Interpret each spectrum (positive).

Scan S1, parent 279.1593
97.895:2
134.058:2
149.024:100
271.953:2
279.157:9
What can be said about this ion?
C16H23O4+; most likely C16H22O4 as [M+H]+. No structure assigned. (p = 0.78). Retention time: 9.4 min.
Assigned peaks: m/z 149.024 C8H5O3+ | m/z 279.157 C16H23O4+ precursor
Possible structures for C16H22O4 [M+H]+ (probability): Dibutyl phthalate, CCCCOC(=O)c1ccccc1C(=O)OCCCC (30%) | Diisobutyl phthalate, CC(C)COC(=O)c1ccccc1C(=O)OCC(C)C (7%) | Octyl hydrogen phthalate, CCCCCCCCOC(=O)c1ccccc1C(=O)O (6%) | not listed (57%)

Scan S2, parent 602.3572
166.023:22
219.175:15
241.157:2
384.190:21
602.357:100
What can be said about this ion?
Likely Cn1c(=O)n(Cc2cc(C(C)(C)C)c(O)c(C(C)(C)C)c2)c(=O)n(Cc2cc(C(C)(C)C)c(O)c(C(C)(C)C)c2)c1=O (C34H49N3O5, [M+Na]+). (p = 0.77). Retention time: 9.2 min.
Assigned peaks: m/z 166.023 C4H5N3NaO3+ | m/z 219.175 C15H23O+ (piece *Cc1cc(C(C)(C)C)c(O)c(C(C)(C)C)c1) | m/z 241.157 C15H22NaO+ | m/z 384.190 C19H27N3NaO4+ | m/z 602.357 C34H49N3NaO5+ precursor
Possible structures for C34H49N3O5 [M+Na]+ (probability): Cn1c(=O)n(Cc2cc(C(C)(C)C)c(O)c(C(C)(C)C)c2)c(=O)n(Cc2cc(C(C)(C)C)c(O)c(C(C)(C)C)c2)c1=O (77%) | not listed (23%)

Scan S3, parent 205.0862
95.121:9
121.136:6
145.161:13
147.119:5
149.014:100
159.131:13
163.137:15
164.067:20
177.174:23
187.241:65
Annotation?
Best ion formula, uncertain: C12H13O3+. A better scan would help confirm this. Much of the strong signal is not assigned to this ion. Retention time: 9.1 min.

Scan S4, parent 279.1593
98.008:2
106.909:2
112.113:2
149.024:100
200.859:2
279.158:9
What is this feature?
C16H23O4+; most likely C16H22O4 as [M+H]+. No structure assigned. Likely class: Benzene and substituted derivatives. (p = 0.80). Retention time: 9.2 min.
Assigned peaks: m/z 149.024 C8H5O3+ | m/z 279.158 C16H23O4+ precursor
Possible structures for C16H22O4 [M+H]+ (probability): Dibutyl phthalate, CCCCOC(=O)c1ccccc1C(=O)OCCCC (30%) | Diisobutyl phthalate, CC(C)COC(=O)c1ccccc1C(=O)OCC(C)C (7%) | Octyl hydrogen phthalate, CCCCCCCCOC(=O)c1ccccc1C(=O)O (7%) | not listed (56%)

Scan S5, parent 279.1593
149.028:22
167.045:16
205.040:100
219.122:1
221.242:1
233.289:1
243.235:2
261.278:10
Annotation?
Composition C16H23O4+; not identified further. A better scan would help confirm this. Much of the strong signal is not assigned to this ion. Retention time: 9.2 min.

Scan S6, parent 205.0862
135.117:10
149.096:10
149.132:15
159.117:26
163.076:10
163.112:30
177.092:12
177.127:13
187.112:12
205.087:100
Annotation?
Best ion formula, uncertain: C12H13O3+. A better scan would help confirm this. Retention time: 9.1 min.

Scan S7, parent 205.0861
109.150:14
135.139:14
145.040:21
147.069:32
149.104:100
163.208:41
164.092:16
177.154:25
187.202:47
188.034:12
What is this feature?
Best ion formula, uncertain: C12H13O3+. A better scan would help confirm this. Much of the strong signal is not assigned to this ion. Retention time: 9.4 min.

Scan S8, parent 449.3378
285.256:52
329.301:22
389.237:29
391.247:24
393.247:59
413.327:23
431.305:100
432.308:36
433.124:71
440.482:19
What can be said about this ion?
Best ion formula, uncertain: C26H45N2O4+. Retention time: 9.5 min.

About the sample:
Instrument: LTQ Velos ETD
Method: lipidomics LC-MS/MS positive mode
Run type: pooled QC
Study: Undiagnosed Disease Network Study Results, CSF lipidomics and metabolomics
